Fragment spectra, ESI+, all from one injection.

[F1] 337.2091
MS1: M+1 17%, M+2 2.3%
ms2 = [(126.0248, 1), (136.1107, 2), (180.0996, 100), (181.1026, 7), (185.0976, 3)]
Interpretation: Best ion formula, uncertain: C16H30N2NaO4+. Class: Carboxylic acids and derivatives. Confidence 0.78. Retention 409 s. Collision energy 15.

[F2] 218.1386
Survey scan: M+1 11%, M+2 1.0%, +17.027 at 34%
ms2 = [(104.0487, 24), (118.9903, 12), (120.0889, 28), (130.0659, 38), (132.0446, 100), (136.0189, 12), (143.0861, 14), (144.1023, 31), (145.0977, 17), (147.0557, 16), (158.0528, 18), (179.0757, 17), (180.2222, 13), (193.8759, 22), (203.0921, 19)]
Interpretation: Best ion formula, uncertain: C10H20NO4+. This scan alone may not settle the call. Some main peaks are unassigned, so the spectrum may be mixed. Retention 440 s. Collision energy 15.

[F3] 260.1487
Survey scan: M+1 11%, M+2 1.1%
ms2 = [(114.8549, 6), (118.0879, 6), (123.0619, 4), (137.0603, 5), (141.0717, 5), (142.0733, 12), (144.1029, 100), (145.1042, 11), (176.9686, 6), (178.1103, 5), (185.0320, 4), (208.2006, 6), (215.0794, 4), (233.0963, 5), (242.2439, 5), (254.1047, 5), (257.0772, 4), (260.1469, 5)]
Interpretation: Best ion formula, uncertain: C12H22NO5+. Confidence 0.61. Retention 447 s. Collision energy 15.

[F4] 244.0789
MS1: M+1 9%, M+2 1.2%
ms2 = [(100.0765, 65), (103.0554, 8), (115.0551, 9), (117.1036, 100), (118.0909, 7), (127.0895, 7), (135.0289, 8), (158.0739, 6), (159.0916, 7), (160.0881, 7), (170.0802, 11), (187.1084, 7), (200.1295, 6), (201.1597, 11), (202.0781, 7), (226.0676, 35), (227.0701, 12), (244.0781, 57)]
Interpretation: Mass differences fit C2H2O3 to 170.0802. Low-mass fragments fit 115.0551 C9H7+, 100.0765 C5H10NO+. Retention 420 s. Collision energy 15.

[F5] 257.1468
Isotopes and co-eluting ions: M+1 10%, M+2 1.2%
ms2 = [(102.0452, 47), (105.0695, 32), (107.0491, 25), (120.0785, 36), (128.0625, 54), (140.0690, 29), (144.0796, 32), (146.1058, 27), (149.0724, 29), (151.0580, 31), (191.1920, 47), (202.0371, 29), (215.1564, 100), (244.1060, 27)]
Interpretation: Composition C10H22N2NaO4+; not identified further. This scan alone may not settle the call. Retention 454 s. Collision energy 15.

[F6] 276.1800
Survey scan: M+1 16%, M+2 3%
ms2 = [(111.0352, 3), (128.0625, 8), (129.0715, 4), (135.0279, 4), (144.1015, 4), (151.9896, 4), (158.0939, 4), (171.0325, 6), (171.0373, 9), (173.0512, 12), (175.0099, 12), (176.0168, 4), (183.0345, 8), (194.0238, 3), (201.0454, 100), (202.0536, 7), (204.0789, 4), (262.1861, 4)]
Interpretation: Best ion formula, uncertain: C13H26NO5+. This spectrum alone may not be enough to confirm it. Some main peaks are unassigned, so the spectrum may be mixed. Retention 425 s. Collision energy 15.

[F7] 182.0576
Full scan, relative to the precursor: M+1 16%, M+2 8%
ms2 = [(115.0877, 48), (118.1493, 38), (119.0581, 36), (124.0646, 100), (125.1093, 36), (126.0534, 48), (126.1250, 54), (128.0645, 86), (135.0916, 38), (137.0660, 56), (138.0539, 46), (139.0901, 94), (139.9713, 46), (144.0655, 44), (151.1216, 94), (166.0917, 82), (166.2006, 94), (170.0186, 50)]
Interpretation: Best ion formula, uncertain: C7H13KNO2+. Another ion of the same compound would help confirm this. Some main peaks are unassigned, so the spectrum may be mixed. Retention 448 s. Collision energy 15.

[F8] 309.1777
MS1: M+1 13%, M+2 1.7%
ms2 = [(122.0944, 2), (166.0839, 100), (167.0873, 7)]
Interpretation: Best ion formula, uncertain: C14H26N2NaO4+. Another ion of the same compound would help confirm this. Confidence 0.72. Retention 428 s. Collision energy 15.

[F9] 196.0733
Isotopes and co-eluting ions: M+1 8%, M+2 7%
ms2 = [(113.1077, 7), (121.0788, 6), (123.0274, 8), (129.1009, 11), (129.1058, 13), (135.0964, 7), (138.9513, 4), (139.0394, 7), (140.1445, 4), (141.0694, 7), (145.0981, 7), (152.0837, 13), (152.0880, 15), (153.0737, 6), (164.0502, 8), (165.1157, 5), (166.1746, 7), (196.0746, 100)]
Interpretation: Mass differences fit CO2 to 152.0837. Best ion formula, uncertain: C8H15KNO2+. Another ion of the same compound would help confirm this. Retention 406 s. Collision energy 15.

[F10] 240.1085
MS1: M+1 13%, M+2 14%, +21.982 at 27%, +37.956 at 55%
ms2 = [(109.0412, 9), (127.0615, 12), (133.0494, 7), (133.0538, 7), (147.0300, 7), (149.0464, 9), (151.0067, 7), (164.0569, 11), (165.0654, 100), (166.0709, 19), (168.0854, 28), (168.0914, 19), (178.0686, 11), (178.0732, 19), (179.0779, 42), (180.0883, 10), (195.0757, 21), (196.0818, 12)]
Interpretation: Mass differences fit C2H4O2 to 180.0883. Tentatively Dihydrobiopterin, CC(O)C(O)C1=Nc2c([nH]c(N)nc2=O)NC1 (C9H13N5O3, [M+H]+). This scan alone may not settle the call. Confidence 0.54. Retention 447 s. Collision energy 15.
Ranked candidates for C9H13N5O3 [M+H]+: 0.54 Dihydrobiopterin, CC(O)C(O)C1=Nc2c([nH]c(N)nc2=O)NC1 | 0.07 6-Lactoyltetrahydropterin, CC(O)C(=O)C1CNc2[nH]c(N)nc(=O)c2N1 | 0.39 not listed

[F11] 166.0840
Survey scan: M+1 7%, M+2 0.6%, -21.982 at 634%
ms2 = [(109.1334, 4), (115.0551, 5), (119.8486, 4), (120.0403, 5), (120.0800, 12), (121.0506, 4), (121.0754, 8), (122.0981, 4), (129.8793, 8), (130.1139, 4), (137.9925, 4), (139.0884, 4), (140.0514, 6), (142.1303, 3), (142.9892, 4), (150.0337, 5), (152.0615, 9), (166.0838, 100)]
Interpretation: Mass differences fit CH2O2 to 120.0800. Best ion formula, uncertain: C7H13NNaO2+. Another ion of the same compound would help confirm this. Retention 430 s. Collision energy 15.

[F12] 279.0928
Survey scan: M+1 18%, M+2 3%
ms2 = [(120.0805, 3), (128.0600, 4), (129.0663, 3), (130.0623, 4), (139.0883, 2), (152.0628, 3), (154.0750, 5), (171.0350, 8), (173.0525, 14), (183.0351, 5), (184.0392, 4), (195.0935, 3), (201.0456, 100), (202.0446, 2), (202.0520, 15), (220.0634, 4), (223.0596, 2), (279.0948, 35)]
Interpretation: Best ion formula, uncertain: C18H16OP+. This scan alone may not settle the call. Retention 457 s. Collision energy 15.

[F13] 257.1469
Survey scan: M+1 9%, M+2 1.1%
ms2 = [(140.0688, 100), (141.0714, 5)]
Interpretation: Composition C10H22N2NaO4+; not identified further. Another ion of the same compound would help confirm this. Confidence 0.96. Retention 437 s. Collision energy 15.

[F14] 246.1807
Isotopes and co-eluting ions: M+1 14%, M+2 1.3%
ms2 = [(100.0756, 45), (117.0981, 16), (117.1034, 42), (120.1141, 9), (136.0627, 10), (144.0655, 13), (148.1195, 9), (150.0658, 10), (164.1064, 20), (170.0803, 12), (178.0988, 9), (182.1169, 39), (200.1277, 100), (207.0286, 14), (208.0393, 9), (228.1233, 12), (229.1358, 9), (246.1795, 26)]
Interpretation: Low-mass fragments fit 144.0655 C6H10NO3+, 120.1141 C4H14N3O+. Retention 425 s. Collision energy 15.

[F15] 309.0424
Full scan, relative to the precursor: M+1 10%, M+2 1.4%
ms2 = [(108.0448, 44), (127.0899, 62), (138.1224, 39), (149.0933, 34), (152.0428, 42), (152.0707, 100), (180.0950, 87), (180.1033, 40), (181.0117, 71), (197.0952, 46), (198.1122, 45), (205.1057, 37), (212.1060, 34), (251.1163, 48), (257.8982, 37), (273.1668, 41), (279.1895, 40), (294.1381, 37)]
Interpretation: Low-mass fragments fit 108.0448 C6H6NO+. Retention 415 s. Collision energy 15.

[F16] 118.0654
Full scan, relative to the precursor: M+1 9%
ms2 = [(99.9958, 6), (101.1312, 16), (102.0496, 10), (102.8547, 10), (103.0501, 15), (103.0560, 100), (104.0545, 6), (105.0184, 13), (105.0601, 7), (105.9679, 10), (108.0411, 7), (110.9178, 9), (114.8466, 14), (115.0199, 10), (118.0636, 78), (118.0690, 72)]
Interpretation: Best ion formula, uncertain: C8H8N+. This scan alone may not settle the call. Retention 406 s. Collision energy 15.

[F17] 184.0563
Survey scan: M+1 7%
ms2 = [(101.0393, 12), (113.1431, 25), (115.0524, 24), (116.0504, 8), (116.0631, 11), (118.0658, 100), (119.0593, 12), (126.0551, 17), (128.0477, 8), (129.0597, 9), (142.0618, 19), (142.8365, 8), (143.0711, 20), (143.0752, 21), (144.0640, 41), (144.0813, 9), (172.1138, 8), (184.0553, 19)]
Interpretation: No confident match or formula. Retention 431 s. Collision energy 15.

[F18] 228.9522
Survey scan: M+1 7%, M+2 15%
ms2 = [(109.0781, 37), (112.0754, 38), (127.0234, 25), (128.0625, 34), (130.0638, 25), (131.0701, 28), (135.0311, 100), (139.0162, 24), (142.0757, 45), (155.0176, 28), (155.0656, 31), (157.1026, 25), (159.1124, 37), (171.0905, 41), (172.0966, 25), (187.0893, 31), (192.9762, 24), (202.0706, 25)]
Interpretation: Mass differences fit HCl to 192.9762. Retention 424 s. Collision energy 15.

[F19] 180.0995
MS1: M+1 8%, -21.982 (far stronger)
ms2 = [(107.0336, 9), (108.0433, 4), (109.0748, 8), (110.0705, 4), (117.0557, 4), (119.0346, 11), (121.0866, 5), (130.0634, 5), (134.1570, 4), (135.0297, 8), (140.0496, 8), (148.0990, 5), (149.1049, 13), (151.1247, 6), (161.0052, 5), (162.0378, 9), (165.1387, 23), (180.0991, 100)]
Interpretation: Best ion formula, uncertain: C8H15NNaO2+. Another ion of the same compound would help confirm this. Retention 410 s. Collision energy 15.

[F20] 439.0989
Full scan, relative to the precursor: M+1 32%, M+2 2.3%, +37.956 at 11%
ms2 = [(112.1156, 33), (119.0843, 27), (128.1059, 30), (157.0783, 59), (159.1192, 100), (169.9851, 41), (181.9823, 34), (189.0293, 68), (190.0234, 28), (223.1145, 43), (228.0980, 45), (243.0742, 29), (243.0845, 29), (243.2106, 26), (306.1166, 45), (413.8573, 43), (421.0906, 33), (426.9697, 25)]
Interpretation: Mass differences fit H2O to 421.0906. Best ion formula, uncertain: C17H20N4O8P+. Retention 461 s. Collision energy 15.

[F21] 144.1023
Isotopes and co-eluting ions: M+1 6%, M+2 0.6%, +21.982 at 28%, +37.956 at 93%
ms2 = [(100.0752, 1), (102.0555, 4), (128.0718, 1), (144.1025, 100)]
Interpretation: Mass differences fit C3H6 to 102.0555. Best ion formula, uncertain: C7H14NO2+. Confidence 0.89. Retention 426 s. Collision energy 15.

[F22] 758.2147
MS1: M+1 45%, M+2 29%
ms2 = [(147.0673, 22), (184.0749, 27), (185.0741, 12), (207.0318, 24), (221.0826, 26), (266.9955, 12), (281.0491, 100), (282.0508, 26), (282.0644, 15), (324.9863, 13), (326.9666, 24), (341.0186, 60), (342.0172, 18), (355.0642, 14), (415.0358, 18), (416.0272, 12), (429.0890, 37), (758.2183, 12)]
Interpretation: Reads as siloxane background ion. This scan alone may not settle the call. Confidence 0.93. Retention 460 s. Collision energy 15.

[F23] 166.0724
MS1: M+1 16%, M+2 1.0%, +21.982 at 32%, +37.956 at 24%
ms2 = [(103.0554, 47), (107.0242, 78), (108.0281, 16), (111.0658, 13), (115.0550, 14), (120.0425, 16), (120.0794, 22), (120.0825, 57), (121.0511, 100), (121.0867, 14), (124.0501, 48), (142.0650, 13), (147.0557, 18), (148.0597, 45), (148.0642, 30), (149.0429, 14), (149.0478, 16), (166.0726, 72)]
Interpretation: Mass differences fit NH3 to 149.0478, CH3NO to 121.0511. Best ion formula, uncertain: C6H8N5O+. Retention 414 s. Collision energy 15.

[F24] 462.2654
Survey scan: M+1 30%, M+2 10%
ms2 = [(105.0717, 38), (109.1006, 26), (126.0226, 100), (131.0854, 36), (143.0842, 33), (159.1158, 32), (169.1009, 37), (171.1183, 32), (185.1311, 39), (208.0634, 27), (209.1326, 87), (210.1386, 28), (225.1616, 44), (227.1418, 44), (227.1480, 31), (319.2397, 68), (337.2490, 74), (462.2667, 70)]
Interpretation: Composition C26H40NO4S+; not identified further. Another ion of the same compound would help confirm this. Retention 411 s. Collision energy 15.

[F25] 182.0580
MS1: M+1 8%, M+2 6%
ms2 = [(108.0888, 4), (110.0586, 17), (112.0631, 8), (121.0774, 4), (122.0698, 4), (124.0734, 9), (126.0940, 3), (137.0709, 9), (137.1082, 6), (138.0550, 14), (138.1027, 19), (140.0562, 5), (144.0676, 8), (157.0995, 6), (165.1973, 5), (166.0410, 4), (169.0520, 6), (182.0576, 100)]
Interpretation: Best ion formula, uncertain: C7H13KNO2+. Another ion of the same compound would help confirm this. Retention 427 s. Collision energy 15.

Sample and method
Instrument: Waters SYNAPT G2-S
